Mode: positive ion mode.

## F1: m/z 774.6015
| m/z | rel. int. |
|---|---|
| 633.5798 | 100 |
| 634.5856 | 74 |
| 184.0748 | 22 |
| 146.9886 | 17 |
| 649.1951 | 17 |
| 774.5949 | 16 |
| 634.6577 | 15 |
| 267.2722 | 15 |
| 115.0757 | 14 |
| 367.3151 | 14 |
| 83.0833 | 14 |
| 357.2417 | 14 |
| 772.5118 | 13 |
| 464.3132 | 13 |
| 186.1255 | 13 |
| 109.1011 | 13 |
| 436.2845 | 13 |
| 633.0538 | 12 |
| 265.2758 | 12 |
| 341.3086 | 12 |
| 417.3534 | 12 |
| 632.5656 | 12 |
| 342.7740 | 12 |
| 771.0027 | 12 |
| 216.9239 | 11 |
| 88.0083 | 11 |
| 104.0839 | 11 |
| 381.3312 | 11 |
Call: Best ion formula, uncertain: C43H85NO8P+. (p = 0.81). Retention 10.3 min.
Fragment ions: 774.5949: precursor; 633.5798: C41H77O4+; 464.3132: C23H47NO6P+; 436.2845: C21H43NO6P+; 417.3534: C31H45+; 341.3086: C24H39N+•; 184.0748: C12H10NO+; 115.0757: C6H11O2+; 109.1011: C8H13+

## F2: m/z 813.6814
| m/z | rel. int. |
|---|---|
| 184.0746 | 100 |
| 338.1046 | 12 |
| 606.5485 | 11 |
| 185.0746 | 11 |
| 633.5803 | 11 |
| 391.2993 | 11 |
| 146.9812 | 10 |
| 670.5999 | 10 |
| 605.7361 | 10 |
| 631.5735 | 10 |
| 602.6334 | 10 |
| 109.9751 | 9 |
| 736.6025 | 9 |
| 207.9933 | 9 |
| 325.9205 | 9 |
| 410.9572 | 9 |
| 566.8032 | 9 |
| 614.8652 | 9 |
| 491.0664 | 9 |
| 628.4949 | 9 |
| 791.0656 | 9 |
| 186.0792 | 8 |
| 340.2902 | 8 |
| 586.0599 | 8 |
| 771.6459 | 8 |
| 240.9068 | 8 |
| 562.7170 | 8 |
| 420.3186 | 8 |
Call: Likely formula C47H93N2O6P ([M+H]+, ion C47H94N2O6P+). (p = 0.74). Retention 13.3 min.
Fragment ions: 736.6025: C44H83NO5P+ (loss of C3H11NO); 184.0746: C12H10NO+

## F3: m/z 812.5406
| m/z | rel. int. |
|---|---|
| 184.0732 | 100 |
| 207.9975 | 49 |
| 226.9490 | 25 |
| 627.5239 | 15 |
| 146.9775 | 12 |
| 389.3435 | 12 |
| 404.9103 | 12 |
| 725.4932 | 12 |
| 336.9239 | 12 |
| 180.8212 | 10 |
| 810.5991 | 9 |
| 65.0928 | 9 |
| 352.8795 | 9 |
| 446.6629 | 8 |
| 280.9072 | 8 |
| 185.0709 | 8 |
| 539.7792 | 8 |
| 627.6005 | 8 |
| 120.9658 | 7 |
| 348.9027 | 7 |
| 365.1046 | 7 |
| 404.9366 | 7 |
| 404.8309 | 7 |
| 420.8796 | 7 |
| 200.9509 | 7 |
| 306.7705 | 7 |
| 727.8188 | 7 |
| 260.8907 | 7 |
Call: Best ion formula, uncertain: C44H79NO10P+. Class: Glycerophospholipids. (p = 0.54). Retention 13.2 min.
Fragment ions: 389.3435: C26H45O2+; 184.0732: C5H15NO4P+

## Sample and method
Organism or sample type: Mus musculus
Acquired on: maXis
Method: extraction ethanol-water (9:1); C18 positive ESI
Genotype: specific pathogen free
Health: healthy
Sex: female
Extract: ethanol-water (9:1)
Data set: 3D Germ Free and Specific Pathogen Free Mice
Keywords: mouse
